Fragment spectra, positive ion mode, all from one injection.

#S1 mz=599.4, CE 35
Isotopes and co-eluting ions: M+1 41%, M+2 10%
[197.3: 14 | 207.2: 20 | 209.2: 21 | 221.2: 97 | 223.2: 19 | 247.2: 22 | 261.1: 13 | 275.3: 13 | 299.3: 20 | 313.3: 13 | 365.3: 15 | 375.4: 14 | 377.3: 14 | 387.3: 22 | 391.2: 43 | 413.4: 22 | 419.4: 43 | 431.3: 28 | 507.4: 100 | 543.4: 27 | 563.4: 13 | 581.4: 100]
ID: Best ion formula, uncertain: C40H55O4+. The call may need more than this one scan. RT 53.3 min.

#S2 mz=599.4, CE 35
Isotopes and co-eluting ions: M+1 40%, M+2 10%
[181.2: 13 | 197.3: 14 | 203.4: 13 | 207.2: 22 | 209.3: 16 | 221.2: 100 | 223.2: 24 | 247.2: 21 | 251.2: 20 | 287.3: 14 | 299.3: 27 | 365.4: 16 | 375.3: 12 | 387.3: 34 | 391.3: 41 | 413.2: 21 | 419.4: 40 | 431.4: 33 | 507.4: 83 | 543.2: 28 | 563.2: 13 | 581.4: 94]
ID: Best ion formula, uncertain: C40H55O4+. The call may need more than this one scan. RT 53.2 min.

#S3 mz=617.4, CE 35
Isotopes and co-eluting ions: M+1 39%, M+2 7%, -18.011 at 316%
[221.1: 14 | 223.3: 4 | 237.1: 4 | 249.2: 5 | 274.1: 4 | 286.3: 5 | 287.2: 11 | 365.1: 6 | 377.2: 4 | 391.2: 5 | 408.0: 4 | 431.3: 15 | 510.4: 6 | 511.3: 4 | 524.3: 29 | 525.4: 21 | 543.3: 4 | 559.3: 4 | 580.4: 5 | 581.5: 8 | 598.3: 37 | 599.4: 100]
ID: Best ion formula, uncertain: C40H57O5+. The call may need more than this one scan. RT 53.2 min.

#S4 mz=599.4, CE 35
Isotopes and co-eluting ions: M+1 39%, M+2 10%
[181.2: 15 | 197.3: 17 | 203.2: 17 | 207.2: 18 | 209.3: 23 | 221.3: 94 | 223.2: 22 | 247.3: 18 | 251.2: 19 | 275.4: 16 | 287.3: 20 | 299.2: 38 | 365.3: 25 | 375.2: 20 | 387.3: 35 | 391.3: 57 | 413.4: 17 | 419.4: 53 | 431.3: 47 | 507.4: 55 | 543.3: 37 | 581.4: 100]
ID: Best ion formula, uncertain: C40H55O4+. The call may need more than this one scan. RT 53.1 min.

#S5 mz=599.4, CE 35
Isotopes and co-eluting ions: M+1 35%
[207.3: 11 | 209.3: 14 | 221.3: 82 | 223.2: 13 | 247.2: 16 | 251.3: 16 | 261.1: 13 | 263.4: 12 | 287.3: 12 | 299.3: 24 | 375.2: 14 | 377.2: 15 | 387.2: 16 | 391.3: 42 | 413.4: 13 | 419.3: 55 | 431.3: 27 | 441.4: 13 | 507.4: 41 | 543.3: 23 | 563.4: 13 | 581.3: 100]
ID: Best ion formula, uncertain: C40H55O4+. The call may need more than this one scan. RT 53.0 min.

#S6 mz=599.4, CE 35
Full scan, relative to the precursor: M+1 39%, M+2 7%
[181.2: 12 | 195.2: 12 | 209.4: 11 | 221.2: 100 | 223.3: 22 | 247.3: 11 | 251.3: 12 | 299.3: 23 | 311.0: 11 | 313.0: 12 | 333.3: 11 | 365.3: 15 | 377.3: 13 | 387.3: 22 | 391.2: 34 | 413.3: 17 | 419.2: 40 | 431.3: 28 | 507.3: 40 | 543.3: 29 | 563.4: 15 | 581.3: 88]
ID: Best ion formula, uncertain: C40H55O4+. The call may need more than this one scan. RT 53.0 min.

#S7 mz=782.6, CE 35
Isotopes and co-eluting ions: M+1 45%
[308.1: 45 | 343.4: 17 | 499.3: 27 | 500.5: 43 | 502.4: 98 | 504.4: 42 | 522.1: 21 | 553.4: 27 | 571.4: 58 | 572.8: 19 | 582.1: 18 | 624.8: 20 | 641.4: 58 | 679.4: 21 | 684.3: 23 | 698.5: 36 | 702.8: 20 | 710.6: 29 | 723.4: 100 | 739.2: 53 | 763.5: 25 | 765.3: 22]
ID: Best ion formula, uncertain: C44H81NO8P+. The call may need more than this one scan. RT 50.9 min.

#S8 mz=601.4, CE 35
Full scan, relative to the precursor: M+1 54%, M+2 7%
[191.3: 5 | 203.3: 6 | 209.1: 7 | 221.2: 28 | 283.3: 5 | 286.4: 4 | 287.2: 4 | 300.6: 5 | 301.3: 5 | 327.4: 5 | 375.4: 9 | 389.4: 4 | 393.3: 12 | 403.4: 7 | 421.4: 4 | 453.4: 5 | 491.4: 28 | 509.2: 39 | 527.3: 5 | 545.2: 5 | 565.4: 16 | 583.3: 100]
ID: Best ion formula, uncertain: C40H57O4+. The call may need more than this one scan. RT 47.1 min.

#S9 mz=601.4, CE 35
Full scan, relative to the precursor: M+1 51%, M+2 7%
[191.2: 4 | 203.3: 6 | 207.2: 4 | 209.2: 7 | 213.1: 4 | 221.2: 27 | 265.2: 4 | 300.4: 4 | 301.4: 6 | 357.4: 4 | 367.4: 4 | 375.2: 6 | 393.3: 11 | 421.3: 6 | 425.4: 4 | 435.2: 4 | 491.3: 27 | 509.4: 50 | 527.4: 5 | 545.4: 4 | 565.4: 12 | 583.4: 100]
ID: Best ion formula, uncertain: C40H57O4+. The call may need more than this one scan. RT 48.3 min.

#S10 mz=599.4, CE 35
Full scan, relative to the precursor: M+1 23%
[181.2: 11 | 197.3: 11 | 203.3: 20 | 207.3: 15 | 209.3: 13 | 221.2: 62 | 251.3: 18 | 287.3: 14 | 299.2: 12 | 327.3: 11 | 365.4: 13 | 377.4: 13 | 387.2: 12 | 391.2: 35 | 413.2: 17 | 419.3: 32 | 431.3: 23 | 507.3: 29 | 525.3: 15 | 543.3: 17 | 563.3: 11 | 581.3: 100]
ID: Best ion formula, uncertain: C40H55O4+. The call may need more than this one scan. RT 52.9 min.

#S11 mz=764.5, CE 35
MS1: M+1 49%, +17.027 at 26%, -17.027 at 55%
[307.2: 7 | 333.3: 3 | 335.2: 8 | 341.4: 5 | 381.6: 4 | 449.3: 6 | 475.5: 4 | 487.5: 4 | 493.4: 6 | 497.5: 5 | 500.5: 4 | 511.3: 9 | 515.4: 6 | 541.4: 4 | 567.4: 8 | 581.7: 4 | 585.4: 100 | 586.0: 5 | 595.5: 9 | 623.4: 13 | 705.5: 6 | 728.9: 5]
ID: Best ion formula, uncertain: C43H75NO8P+. The call may need more than this one scan. RT 48.8 min.

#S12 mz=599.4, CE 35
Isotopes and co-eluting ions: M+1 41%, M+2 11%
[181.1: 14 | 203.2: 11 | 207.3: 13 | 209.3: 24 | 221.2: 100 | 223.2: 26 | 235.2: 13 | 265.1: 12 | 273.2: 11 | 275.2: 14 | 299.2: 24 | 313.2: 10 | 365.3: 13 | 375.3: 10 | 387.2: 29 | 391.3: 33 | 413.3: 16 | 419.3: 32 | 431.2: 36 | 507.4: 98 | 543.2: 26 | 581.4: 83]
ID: Best ion formula, uncertain: C40H55O4+. The call may need more than this one scan. RT 53.2 min.

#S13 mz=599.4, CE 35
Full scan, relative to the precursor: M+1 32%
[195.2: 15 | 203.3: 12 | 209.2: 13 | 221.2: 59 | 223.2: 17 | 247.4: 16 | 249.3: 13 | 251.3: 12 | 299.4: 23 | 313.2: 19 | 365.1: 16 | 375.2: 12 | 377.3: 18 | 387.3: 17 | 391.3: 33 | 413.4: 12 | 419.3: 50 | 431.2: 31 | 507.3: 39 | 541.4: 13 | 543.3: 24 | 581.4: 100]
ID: Best ion formula, uncertain: C40H55O4+. The call may need more than this one scan. RT 52.9 min.

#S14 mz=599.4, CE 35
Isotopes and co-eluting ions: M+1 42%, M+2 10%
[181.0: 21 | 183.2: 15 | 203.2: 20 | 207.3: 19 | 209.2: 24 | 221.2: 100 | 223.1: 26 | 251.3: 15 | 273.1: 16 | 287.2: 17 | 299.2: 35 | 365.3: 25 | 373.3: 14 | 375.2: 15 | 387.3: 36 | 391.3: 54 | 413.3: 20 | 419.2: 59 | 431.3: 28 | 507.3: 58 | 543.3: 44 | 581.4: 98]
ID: Best ion formula, uncertain: C40H55O4+. The call may need more than this one scan. RT 53.1 min.

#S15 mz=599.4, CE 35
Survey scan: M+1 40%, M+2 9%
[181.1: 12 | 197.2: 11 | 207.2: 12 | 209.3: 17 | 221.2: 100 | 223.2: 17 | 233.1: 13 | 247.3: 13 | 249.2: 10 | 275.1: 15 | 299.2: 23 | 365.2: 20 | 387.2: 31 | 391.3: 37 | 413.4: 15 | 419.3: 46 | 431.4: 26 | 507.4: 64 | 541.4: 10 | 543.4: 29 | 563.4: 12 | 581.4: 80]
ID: Best ion formula, uncertain: C40H55O4+. The call may need more than this one scan. RT 53.2 min.

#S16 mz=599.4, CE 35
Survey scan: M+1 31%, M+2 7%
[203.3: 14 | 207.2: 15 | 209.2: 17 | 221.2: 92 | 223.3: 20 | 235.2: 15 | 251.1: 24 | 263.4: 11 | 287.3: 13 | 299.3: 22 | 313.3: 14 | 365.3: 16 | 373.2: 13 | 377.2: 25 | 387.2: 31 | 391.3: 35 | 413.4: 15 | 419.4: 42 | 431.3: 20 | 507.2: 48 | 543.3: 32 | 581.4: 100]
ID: Best ion formula, uncertain: C40H55O4+. The call may need more than this one scan. RT 53.0 min.

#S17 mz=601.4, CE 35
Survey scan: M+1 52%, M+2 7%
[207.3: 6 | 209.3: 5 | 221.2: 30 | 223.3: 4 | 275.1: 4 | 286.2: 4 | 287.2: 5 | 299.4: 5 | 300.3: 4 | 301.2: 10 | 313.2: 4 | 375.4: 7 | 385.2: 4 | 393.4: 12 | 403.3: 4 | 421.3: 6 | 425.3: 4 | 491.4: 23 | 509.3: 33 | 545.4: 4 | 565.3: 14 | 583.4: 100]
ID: Best ion formula, uncertain: C40H57O4+. The call may need more than this one scan. RT 47.0 min.

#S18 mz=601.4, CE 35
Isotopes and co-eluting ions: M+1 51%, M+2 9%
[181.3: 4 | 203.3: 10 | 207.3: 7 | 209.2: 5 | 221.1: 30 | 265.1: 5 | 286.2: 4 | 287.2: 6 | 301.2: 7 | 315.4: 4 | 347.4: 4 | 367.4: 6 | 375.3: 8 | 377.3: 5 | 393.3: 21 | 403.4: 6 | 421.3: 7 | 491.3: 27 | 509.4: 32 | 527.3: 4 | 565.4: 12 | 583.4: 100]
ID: Best ion formula, uncertain: C40H57O4+. The call may need more than this one scan. RT 47.0 min.

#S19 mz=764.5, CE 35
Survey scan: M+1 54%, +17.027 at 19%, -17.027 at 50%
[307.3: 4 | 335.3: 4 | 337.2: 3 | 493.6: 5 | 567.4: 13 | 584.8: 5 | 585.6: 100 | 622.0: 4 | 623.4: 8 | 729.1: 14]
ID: Best ion formula, uncertain: C43H75NO8P+. The call may need more than this one scan. RT 48.7 min.

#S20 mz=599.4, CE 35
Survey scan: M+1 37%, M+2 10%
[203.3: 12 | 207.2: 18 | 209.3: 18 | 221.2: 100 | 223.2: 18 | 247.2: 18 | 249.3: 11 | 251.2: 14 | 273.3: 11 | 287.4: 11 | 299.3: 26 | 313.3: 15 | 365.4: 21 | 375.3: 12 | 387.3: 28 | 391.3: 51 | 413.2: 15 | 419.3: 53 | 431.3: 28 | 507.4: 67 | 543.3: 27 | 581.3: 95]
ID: Best ion formula, uncertain: C40H55O4+. The call may need more than this one scan. RT 53.1 min.

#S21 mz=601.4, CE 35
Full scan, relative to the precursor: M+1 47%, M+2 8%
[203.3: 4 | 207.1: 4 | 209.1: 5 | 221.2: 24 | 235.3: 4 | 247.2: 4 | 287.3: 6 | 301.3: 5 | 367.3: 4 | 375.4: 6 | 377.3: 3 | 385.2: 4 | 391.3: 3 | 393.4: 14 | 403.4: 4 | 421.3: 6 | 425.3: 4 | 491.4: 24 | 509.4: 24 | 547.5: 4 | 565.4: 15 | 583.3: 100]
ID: Best ion formula, uncertain: C40H57O4+. The call may need more than this one scan. RT 46.9 min.

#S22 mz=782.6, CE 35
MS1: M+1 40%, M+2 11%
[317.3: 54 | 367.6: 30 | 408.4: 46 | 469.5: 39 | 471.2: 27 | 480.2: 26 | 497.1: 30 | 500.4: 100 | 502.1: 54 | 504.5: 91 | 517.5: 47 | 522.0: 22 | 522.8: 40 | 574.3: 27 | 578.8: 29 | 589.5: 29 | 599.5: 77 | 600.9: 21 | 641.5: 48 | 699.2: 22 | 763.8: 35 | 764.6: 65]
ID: Best ion formula, uncertain: C44H81NO8P+. The call may need more than this one scan. RT 50.5 min.

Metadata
Species named by the depositors: Spinacia oleracea
Instrument: LTQ-FT (Thermo Fisher Scientific)
This injection: tissue: leaf; cultivar: Wasesaradaakari; organism: Spinacia oleracea
Data set: Comparison of leaf metabolites among spinach varieties
Repository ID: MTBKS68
